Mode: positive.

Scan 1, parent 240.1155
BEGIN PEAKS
• mass 57.071; int 100; annotation C4H9+ (loss of C9H10ClNO)
• mass 58.066; int 45; annotation C3H8N+ (loss of C10H11ClO)
• mass 65.961; int 21
• mass 71.086; int 34; annotation C5H11+ (loss of C8H8ClNO)
• mass 83.086; int 26; annotation C6H11+ (loss of C7H8ClNO)
• mass 85.102; int 41; annotation C6H13+ (loss of C7H6ClNO)
• mass 89.060; int 28
• mass 95.086; int 58; annotation C7H11+ (loss of C6H8ClNO)
• mass 105.034; int 23; annotation C7H5O+ (loss of C6H14ClN)
• mass 109.102; int 22; annotation C8H13+ (loss of C5H6ClNO)
• mass 183.175; int 28
END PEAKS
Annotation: Ion formula probably C13H19ClNO+. RT 10.2 min.

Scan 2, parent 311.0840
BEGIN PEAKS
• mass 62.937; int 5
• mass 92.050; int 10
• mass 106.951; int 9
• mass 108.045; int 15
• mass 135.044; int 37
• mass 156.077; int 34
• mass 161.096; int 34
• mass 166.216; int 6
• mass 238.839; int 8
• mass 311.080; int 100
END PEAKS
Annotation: Fragments with one fitting formula: 108.045 C6H6NO+, 92.050 C6H6N+. RT 10.2 min.

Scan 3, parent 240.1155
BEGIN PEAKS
• mass 57.071; int 100; annotation C4H9+ (loss of C9H10ClNO)
• mass 65.048; int 22
• mass 66.885; int 22
• mass 67.055; int 26; annotation C5H7+ (loss of C8H12ClNO)
• mass 71.086; int 71; annotation C5H11+ (loss of C8H8ClNO)
• mass 81.070; int 47; annotation C6H9+ (loss of C7H10ClNO)
• mass 83.086; int 21; annotation C6H11+ (loss of C7H8ClNO)
• mass 85.101; int 40; annotation C6H13+ (loss of C7H6ClNO)
• mass 95.086; int 71; annotation C7H11+ (loss of C6H8ClNO)
• mass 98.921; int 21
• mass 109.101; int 33; annotation C8H13+ (loss of C5H6ClNO)
END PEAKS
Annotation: Ion formula probably C13H19ClNO+. RT 10.9 min.

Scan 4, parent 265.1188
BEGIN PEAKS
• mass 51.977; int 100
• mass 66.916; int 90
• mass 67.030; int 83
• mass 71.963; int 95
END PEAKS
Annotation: Ion formula probably C13H17N2O4+. A better scan would help confirm this. RT 11.3 min.

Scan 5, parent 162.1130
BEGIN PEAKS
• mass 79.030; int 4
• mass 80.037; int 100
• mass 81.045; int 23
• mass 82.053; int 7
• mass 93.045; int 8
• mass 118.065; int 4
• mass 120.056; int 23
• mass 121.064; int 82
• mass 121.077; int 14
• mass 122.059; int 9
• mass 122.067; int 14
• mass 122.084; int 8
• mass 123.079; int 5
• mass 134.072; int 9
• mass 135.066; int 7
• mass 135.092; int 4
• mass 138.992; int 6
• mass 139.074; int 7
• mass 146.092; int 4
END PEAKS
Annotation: Ion formula probably C7H16NO3+. This spectrum alone may not be enough to confirm it. Much of the strong signal is not assigned to this ion. RT 11.5 min.

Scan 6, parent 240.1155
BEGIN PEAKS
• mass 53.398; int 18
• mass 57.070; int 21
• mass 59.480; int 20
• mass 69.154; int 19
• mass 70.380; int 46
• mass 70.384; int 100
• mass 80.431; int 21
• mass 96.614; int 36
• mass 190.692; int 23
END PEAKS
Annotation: Ion formula probably C13H19ClNO+. A better scan would help confirm this. RT 11.9 min.

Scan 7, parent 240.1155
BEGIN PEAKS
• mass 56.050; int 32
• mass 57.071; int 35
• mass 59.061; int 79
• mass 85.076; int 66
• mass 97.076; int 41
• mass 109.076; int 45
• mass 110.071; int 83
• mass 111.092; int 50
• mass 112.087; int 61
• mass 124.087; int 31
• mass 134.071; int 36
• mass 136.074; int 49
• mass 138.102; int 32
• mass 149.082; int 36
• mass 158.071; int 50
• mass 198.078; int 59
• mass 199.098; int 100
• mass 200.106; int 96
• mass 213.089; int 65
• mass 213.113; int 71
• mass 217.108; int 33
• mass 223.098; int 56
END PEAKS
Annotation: Fragments with one fitting formula: 138.102 C7H12N3+, 134.071 C7H8N3+, 124.087 C6H10N3+, 112.087 C5H10N3+, 111.092 C6H11N2+, 110.071 C5H8N3+, 109.076 C6H9N2+, 97.076 C5H9N2+, 85.076 C4H9N2+. RT 12.0 min.

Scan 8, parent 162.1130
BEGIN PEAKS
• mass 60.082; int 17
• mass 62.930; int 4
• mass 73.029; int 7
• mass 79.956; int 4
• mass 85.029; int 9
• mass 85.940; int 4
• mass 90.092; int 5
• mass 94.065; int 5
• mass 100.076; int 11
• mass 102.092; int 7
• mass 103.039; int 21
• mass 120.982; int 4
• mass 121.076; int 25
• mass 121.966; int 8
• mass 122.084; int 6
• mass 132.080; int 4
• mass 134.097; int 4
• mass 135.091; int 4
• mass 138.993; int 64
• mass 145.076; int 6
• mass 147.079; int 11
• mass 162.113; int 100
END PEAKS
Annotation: Ion formula C7H16NO3+; adduct and structure open. RT 12.1 min.

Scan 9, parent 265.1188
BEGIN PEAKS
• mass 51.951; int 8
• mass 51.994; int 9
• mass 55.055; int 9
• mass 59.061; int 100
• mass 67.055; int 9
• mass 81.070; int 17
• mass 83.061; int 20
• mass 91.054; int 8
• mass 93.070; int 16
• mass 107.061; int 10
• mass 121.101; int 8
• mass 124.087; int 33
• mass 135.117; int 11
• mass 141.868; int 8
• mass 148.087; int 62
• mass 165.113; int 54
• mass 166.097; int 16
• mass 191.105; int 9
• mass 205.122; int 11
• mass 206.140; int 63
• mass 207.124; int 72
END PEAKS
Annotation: Ion formula probably C13H17N2O4+. This spectrum alone may not be enough to confirm it. RT 12.1 min.

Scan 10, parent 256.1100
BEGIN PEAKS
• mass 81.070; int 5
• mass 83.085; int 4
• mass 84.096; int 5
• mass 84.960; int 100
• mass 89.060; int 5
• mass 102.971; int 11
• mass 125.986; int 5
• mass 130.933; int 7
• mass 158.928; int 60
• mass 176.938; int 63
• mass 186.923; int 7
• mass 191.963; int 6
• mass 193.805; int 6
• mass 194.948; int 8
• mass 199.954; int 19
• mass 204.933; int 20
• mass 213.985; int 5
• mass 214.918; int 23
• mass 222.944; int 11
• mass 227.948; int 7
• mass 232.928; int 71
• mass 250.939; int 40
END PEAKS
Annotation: Reads as inorganic or metal-containing ion. RT 12.2 min.

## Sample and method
Source given for the study: chemicals
Instrument: Q Exactive Plus
Preparation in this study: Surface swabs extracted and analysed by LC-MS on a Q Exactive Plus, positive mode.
Study design: Swabs were taken from surfaces such as door handles, a microwave door, a stair handrail, taps and a water fountain, and analysed by LC-MS. The design compares surface types, with blanks, pooled QC and a standard mix as controls.
This injection: method: positive mode, Q Exactive Plus; material: surface swab; setting: door handle; door handle site: A
Dataset: 06242021-swab-project- -run-by
